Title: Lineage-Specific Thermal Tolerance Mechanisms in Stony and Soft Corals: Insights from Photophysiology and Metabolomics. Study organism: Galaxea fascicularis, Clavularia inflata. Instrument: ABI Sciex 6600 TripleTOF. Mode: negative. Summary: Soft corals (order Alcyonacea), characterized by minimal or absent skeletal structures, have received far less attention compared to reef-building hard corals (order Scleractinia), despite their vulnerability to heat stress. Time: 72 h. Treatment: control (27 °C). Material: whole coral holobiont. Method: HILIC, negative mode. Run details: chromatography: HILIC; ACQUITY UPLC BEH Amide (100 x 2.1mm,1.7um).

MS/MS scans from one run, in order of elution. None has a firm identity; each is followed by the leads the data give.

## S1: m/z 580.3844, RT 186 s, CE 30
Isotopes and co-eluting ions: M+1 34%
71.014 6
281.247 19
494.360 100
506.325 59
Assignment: Candidate ion formulas, none certain: C32H54NO8-, score 0.76. Top candidate: [M-H]- of C32H55NO8. Assuming C32H54NO8-: main product ions: 281.247 C18H33O2-, 71.014 C3H3O2-. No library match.

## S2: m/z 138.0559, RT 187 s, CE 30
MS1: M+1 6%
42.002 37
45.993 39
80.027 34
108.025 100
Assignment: Ion formula C7H8NO2-; adduct and structure open. This scan alone may not settle the call. Some main peaks are unassigned, so the spectrum may be mixed.

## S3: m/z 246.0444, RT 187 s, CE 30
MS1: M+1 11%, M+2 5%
41.999 20 CNO-
43.019 8 C2H3O-
66.036 10 C4H4N-
69.034 9 C4H5O-
74.007 16 C2H4NS-
78.034 14 C5H4N-
81.019 7 CH5O4-
82.030 5 C4H4NO-
84.046 10 C4H6NO-
86.004 8
89.004 6
93.035 13 C6H5O-
94.028 27
96.045 71 C5H6NO-
108.046 29 C6H6NO-
109.017 6
110.062 8 C6H8NO-
120.047 100
121.054 5
122.061 50 C7H8NO-
124.021 19
135.029 7 C4H7O5-
136.039 6
138.053 16
138.060 27
140.035 42 C6H6NO3-
142.033 10 C6H8NOS-
160.019 16
Assignment: Ion C9H12NO5S-, likely [M-H]- of C9H13NO5S; structure open.

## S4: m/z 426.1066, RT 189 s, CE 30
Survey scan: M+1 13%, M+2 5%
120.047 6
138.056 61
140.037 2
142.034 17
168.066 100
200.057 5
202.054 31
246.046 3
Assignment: No formula scored well. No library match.

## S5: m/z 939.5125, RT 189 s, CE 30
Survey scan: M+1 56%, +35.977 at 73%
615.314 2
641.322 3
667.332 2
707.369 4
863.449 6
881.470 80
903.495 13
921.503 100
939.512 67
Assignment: Losses from the precursor: H2O to 921.503, 2 H2O to 903.495. No formula scored well. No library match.

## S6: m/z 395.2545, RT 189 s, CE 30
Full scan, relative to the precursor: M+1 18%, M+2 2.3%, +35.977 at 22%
78.960 100 O3P-
145.017 24
182.038 8
303.053 10
334.967 3
395.254 30 C19H40O6P- (precursor)
Assignment: Best ion formula, uncertain: C19H40O6P-. This scan alone may not settle the call.

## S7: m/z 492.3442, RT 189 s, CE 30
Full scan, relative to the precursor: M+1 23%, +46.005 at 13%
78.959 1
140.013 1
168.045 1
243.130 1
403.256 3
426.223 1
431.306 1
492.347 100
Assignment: Best ion formula, uncertain: C25H51NO6P-. This scan alone may not settle the call.

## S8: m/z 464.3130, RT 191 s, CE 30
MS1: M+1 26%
78.958 1 O3P-
140.012 4 C2H7NO4P-
403.263 8 C21H40O5P- loss of C2H7NO
421.267 1
464.317 100 C23H47NO6P- (precursor)
Assignment: Likely the lipid LPE O-18:1 (C23H48NO6P, [M-H]-).

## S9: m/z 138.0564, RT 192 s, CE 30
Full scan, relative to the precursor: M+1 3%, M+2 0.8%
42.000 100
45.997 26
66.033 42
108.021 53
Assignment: Ion formula C7H8NO2-; adduct and structure open. This scan alone may not settle the call.

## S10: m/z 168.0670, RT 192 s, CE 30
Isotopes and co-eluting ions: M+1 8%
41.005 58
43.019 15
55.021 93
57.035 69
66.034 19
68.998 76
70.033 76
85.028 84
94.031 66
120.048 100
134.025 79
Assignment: Best ion formula, uncertain: C8H10NO3-. Some main peaks are unassigned, so the spectrum may be mixed.

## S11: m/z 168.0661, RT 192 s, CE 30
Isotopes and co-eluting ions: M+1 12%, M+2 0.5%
41.999 57 CNO-
43.022 87
55.019 65 C3H3O-
57.035 100 C3H5O-
66.038 36
107.039 46
Assignment: Best ion formula, uncertain: C8H10NO3-.
Structure candidates for C8H11NO3 [M-H]-, most likely first: CCC1OC12C=NC(C(=O)O)C2 (in silico) (0.07) | 3-cyclopropyl-5-methyl-4H-1,2-oxazole-5-carboxylic acid, CC1(C(=O)O)CC(C2CC2)=NO1 (0.04) | other (0.89)

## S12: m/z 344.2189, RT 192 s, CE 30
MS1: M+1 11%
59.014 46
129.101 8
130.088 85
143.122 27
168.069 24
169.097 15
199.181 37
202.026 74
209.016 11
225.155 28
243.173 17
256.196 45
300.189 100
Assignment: Ion formula C16H30N3O5-; adduct and structure open. This scan alone may not settle the call. Some main peaks are unassigned, so the spectrum may be mixed.

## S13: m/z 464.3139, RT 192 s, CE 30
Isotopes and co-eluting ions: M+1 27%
78.960 1 O3P-
140.012 3 C2H7NO4P-
403.262 7 C21H40O5P- loss of C2H7NO
464.316 100 C23H47NO6P- (precursor)
Assignment: Likely the lipid LPE O-18:1 (C23H48NO6P, [M-H]-).

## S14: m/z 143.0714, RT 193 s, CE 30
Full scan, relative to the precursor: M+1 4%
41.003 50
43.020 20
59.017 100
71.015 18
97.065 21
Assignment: Ion formula C7H11O3-; adduct and structure open. This scan alone may not settle the call.

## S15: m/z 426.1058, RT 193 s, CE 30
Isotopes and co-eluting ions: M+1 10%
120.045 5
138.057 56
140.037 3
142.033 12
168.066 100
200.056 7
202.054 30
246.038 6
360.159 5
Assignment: Fragments with one fitting formula: 138.057 C7H8NO2-. Candidate ion formulas, none certain: C15H24NO11S-, score 0.08. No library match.

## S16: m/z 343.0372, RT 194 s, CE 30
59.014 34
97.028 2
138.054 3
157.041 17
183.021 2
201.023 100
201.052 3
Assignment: Fragments with one fitting formula: 59.014 C2H3O2-. Candidate ion formulas, none certain: C14H10F3N2O3S-, score 0.08. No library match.

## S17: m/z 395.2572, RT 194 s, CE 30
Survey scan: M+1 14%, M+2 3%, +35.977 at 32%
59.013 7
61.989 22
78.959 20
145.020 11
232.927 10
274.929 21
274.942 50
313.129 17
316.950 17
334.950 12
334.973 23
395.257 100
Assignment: Best ion formula, uncertain: C19H40O6P-. This scan alone may not settle the call. Some main peaks are unassigned, so the spectrum may be mixed.

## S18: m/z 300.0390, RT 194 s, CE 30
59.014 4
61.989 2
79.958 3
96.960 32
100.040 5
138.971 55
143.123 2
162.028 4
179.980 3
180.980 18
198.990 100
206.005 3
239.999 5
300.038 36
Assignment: Ion formula C8H14NO9S-; adduct and structure open.

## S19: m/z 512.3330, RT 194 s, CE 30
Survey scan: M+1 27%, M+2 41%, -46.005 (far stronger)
438.297 100 C21H45NO6P- loss of C3H6O2
Assignment: Best ion formula, uncertain: C24H51NO8P-. This ion alone may not settle the call.
